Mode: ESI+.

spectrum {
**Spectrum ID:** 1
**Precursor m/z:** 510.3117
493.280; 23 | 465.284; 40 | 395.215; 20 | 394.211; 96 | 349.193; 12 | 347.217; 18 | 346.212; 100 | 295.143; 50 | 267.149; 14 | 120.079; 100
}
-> Main product ions: 465.284 C27H37N4O3+, 394.211 C23H28N3O3+, 346.212 C19H28N3O3+. Ion C28H40N5O4+, likely [M+H]+ of C28H39N5O4; structure open. Confidence 0.75. Retention 20.5 min.

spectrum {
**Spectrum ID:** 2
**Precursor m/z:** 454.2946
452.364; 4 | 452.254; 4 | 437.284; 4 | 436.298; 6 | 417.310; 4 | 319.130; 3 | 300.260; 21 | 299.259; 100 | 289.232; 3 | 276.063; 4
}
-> Ion formula probably C21H45NO7P+. Class: Glycerophospholipids. Confidence 0.59. Retention 20.5 min.

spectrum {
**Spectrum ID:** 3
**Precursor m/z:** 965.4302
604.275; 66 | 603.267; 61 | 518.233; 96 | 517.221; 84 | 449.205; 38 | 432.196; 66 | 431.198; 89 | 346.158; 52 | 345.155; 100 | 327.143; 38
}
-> Ion C44H69O23+, likely [M+H]+ of C44H68O23; structure open. Another ion of the same compound would help confirm this. Confidence 0.75. Retention 21.0 min.

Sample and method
Listed for the study as a whole: Salinispora, Pseudomonas stutzeri, Pseudomonas plecoglossicida, Bacillus velezensis
Instrument: micrOTOF-Q II
Preparation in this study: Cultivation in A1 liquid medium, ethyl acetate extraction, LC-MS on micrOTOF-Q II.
Extract: ethyl acetate
Medium: A1 liquid medium
Material: culture extract
Title: Dataset Creation from GNPS Molcular Networking - LOTE03
